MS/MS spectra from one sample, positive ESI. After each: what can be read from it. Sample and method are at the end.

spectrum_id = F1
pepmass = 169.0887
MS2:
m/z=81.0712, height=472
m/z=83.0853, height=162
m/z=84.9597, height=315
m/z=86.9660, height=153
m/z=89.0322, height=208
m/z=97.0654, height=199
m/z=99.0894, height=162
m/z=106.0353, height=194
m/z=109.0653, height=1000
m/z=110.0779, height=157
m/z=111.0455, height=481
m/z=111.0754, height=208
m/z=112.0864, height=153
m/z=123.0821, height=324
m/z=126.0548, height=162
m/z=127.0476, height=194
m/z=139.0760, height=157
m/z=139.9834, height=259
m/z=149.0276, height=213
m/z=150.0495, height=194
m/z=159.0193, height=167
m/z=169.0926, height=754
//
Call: Mass differences fit CH2O2 to 123.0821. RT = 0.8 min

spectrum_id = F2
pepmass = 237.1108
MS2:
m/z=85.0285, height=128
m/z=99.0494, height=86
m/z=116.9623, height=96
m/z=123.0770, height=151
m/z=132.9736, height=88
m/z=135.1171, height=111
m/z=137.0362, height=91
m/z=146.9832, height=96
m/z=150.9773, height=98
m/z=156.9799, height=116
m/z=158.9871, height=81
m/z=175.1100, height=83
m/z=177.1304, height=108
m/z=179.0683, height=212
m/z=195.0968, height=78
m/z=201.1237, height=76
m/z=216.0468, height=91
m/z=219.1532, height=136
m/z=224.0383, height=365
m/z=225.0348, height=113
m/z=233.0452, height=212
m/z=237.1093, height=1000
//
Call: Tentative composition C11H18NaO4+. This spectrum alone may not be enough to confirm it. RT = 0.8 min

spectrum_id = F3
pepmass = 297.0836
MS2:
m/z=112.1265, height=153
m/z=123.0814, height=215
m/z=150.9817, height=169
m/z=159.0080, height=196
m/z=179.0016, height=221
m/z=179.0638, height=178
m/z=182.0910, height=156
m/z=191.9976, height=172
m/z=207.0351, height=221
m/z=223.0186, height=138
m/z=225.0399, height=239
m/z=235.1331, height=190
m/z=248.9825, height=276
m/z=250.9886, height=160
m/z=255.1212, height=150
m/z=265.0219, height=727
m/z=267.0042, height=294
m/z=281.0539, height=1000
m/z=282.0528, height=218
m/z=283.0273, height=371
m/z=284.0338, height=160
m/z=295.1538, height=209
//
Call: Tentative composition C12H13F3N2NaO2+. Much of the strong signal is not assigned to this ion. RT = 0.6 min

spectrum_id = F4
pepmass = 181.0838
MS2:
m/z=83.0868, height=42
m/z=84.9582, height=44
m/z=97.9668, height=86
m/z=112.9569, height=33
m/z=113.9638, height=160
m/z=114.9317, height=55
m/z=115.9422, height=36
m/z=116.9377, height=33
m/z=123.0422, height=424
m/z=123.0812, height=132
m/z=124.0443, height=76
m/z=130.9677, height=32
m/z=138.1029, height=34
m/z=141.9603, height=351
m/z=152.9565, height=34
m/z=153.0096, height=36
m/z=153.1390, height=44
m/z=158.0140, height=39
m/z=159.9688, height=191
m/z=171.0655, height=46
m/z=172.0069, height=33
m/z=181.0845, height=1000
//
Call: Tentative composition C8H14NaO3+. A better scan would help confirm this. RT = 0.5 min

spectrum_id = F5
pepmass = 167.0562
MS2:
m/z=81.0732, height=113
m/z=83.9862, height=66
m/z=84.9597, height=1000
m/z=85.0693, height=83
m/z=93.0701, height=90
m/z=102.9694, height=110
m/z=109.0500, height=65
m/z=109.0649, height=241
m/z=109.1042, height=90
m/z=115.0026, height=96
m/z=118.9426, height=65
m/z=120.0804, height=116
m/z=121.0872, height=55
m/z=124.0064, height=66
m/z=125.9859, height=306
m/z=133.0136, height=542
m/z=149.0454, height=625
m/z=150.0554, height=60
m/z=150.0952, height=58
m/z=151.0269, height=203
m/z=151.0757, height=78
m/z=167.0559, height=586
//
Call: Mass differences fit H2O to 149.0454. Fragments with one fitting formula: 93.0701 C7H9+. RT = 0.8 min

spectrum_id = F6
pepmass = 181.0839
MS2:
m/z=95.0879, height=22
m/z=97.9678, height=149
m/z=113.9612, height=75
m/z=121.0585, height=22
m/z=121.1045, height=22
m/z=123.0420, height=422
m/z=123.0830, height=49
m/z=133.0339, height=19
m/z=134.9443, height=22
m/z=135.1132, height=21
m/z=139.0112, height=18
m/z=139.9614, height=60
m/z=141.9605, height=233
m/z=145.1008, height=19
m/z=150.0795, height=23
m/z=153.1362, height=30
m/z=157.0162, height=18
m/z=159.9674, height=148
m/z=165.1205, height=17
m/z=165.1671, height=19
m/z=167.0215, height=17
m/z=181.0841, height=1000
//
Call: Tentative composition C8H14NaO3+. A better scan would help confirm this. RT = 0.6 min

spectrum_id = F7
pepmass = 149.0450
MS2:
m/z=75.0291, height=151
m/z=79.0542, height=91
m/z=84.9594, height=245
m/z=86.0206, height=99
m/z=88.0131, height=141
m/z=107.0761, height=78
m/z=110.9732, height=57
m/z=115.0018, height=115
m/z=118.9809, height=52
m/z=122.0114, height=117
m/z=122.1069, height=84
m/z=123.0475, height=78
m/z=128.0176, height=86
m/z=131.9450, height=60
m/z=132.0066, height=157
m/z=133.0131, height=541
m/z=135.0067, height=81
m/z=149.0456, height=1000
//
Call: Tentative composition C6H13S2+. A better scan would help confirm this. RT = 0.6 min

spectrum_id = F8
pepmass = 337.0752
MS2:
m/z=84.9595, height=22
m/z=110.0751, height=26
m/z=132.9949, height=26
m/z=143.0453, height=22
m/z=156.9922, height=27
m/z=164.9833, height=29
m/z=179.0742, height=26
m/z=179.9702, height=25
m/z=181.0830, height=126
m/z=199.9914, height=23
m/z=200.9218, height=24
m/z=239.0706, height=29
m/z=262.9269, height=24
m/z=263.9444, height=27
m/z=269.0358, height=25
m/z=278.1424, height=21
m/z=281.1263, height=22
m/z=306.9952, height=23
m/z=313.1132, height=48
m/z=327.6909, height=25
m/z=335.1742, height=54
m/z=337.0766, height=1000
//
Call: Fragments with one fitting formula: 143.0453 C5H7N2O3+. RT = 0.7 min

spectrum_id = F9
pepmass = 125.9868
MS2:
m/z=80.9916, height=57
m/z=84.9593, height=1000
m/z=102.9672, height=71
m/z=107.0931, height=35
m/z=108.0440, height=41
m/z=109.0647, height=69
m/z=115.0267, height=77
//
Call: Probably not a sample metabolite as such: calcium adduct ion, CaC3H4NO2+. Estimated probability 0.65. RT = 0.7 min

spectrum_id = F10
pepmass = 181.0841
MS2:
m/z=97.9663, height=53
m/z=106.0757, height=17
m/z=112.0799, height=20
m/z=113.9627, height=36
m/z=121.1003, height=22
m/z=123.0417, height=419, annotation=C5H8NaO2+ (loss of C3H6O)
m/z=123.0818, height=103
m/z=124.0444, height=23
m/z=133.0509, height=21
m/z=134.9425, height=21
m/z=135.0938, height=21
m/z=136.9834, height=31
m/z=139.0298, height=20
m/z=139.9599, height=17
m/z=141.0141, height=18
m/z=141.9582, height=166
m/z=149.0228, height=20
m/z=150.0170, height=17
m/z=157.0854, height=23, annotation=C8H13O3+ (loss of HNa)
m/z=158.0223, height=20
m/z=159.9689, height=40
m/z=181.0845, height=1000, annotation=C8H14NaO3+ (precursor)
//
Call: Tentative composition C8H14NaO3+. Estimated probability 0.58. RT = 0.6 min

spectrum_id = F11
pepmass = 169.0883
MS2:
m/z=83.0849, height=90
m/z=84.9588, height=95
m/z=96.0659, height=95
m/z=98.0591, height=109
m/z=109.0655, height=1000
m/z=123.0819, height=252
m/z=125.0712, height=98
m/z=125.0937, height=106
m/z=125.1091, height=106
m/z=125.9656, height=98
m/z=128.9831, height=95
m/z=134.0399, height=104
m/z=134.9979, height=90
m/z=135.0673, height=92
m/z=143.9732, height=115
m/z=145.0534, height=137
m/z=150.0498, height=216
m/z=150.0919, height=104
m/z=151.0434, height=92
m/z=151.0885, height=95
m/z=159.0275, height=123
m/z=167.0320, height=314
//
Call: Mass differences fit CH2O2 to 123.0819. Fragments with one fitting formula: 109.0655 C7H9O+. RT = 0.8 min

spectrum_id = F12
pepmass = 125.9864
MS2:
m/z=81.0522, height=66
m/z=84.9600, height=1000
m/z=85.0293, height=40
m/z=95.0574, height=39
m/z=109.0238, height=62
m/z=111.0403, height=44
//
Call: Reads as inorganic or metal-containing ion. Estimated probability 0.80. RT = 0.6 min

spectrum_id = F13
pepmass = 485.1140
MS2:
m/z=100.1111, height=43
m/z=131.0094, height=43
m/z=137.0516, height=60
m/z=149.0443, height=46, annotation=C6H10FOS+
m/z=163.0195, height=51
m/z=189.9491, height=51
m/z=197.9072, height=58
m/z=225.0430, height=39
m/z=243.9458, height=42
m/z=271.0856, height=51
m/z=284.0516, height=51
m/z=286.0058, height=39
m/z=297.0263, height=42
m/z=299.0637, height=50
m/z=349.0507, height=56
m/z=352.8680, height=48
m/z=357.0682, height=59
m/z=396.1272, height=40
m/z=415.0769, height=42
m/z=439.9681, height=59
m/z=478.5598, height=48
m/z=485.1100, height=1000, annotation=C23H21F3N2NaO3S+ (precursor)
//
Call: Tentative composition C23H21F3N2NaO3S+. Another ion of the same compound would help confirm this. Estimated probability 0.89. RT = 0.7 min

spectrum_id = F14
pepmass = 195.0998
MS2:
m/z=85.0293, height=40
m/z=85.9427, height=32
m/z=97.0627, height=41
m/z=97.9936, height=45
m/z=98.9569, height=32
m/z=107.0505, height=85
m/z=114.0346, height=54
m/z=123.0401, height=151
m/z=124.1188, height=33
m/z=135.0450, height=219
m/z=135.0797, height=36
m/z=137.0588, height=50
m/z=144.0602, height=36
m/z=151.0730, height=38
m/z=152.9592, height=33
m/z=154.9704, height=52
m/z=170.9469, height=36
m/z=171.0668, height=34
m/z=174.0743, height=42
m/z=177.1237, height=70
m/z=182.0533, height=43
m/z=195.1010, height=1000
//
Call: Tentative composition C9H16NaO3+. A better scan would help confirm this. RT = 0.6 min

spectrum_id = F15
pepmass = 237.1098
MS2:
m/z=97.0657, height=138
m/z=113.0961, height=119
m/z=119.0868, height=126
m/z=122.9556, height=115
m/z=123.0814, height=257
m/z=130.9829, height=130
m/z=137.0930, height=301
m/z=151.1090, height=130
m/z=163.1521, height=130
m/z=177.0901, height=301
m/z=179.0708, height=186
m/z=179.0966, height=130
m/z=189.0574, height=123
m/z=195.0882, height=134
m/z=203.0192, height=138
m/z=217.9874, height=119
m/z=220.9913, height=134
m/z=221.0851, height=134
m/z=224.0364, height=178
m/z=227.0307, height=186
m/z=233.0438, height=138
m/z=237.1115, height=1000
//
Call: Mass differences fit C3H2O3 to 151.1090. Fragments with one fitting formula: 123.0814 C8H11O+, 97.0657 C6H9O+. RT = 0.8 min

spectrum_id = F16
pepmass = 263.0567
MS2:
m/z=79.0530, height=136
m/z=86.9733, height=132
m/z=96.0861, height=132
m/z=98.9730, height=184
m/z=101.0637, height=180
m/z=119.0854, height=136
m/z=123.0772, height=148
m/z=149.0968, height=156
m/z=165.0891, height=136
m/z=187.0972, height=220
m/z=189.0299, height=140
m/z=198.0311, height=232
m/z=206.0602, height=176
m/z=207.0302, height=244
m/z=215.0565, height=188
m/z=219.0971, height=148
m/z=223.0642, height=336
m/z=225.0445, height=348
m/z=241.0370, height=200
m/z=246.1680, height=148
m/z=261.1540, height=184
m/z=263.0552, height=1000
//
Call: Fragments with one fitting formula: 119.0854 C9H11+. RT = 0.7 min

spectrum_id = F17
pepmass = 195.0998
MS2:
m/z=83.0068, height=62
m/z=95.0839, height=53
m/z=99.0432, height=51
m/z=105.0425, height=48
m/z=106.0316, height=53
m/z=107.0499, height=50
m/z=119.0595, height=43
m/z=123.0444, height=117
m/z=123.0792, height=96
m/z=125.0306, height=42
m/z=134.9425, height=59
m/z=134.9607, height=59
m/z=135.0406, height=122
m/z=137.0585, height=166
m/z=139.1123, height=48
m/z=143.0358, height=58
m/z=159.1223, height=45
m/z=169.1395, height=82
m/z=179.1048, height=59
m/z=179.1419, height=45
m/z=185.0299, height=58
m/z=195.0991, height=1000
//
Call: Tentative composition C9H16NaO3+. A better scan would help confirm this. RT = 0.6 min

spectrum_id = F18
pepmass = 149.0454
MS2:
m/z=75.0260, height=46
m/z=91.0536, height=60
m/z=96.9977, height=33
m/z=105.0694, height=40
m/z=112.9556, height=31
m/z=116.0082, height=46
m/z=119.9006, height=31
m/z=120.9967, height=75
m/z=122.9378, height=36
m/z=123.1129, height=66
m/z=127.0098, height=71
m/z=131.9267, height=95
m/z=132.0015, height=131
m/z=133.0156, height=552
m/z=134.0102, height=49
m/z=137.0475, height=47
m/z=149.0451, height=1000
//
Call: The ion is C6H13S2+. A better scan would help confirm this. RT = 0.6 min

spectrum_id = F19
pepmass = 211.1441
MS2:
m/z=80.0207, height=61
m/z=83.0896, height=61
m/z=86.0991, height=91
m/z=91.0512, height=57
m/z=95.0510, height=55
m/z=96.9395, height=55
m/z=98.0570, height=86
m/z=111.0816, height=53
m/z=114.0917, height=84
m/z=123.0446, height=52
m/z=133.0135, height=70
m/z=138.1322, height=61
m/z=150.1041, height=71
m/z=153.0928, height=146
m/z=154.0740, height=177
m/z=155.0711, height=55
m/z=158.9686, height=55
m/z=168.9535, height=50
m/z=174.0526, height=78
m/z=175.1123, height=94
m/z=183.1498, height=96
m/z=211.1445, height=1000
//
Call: Tentatively Cyclo(proline-leucine), CC(C)CC1NC(=O)C2CCCN2C1=O or a related isomer (C11H18N2O2, [M+H]+). RT = 0.6 min

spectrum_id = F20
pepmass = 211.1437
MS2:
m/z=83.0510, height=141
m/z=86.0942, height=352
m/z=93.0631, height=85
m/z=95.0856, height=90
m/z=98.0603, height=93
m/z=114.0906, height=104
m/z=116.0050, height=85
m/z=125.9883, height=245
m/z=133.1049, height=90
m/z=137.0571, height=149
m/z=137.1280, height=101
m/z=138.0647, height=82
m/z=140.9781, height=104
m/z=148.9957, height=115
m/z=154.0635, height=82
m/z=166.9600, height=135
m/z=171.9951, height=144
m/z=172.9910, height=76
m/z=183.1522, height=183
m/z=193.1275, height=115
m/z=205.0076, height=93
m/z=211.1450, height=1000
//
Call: The ion is C11H19N2O2+. A better scan would help confirm this. RT = 0.6 min

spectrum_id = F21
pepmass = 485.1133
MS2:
m/z=80.9474, height=66
m/z=134.9206, height=56
m/z=141.0008, height=89, annotation=C6H5O2S+
m/z=141.0259, height=59, annotation=C6H3F2N2+
m/z=158.1265, height=52
m/z=208.8653, height=61
m/z=209.0478, height=67
m/z=225.0422, height=54
m/z=225.0616, height=52, annotation=C9H9F3N2Na+
m/z=229.0180, height=56
m/z=243.9922, height=57
m/z=252.9656, height=64
m/z=253.9602, height=52
m/z=282.0670, height=59
m/z=282.8134, height=52
m/z=301.0582, height=56
m/z=355.0846, height=54
m/z=379.9167, height=64
m/z=423.0983, height=66
m/z=467.8801, height=74
m/z=470.3484, height=89
m/z=485.1162, height=1000, annotation=C23H21F3N2NaO3S+ (precursor)
//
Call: Tentative composition C23H21F3N2NaO3S+. Another ion of the same compound would help confirm this. Estimated probability 0.89. RT = 0.7 min

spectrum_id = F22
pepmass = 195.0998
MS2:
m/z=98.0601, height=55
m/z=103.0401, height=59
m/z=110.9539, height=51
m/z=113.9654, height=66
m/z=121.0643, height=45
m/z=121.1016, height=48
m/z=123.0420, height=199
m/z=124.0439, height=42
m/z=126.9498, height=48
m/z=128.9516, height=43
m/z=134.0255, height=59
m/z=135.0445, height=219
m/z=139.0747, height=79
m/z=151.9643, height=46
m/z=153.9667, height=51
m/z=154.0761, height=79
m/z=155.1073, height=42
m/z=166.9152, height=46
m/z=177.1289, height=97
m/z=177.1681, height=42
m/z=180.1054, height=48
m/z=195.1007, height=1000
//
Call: Tentative composition C9H16NaO3+. A better scan would help confirm this. RT = 0.6 min

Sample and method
Instrument: maXis
Method: maXis
Run type: blank
Data set: UCSF E lenta cultures of 30 isolates
Accession: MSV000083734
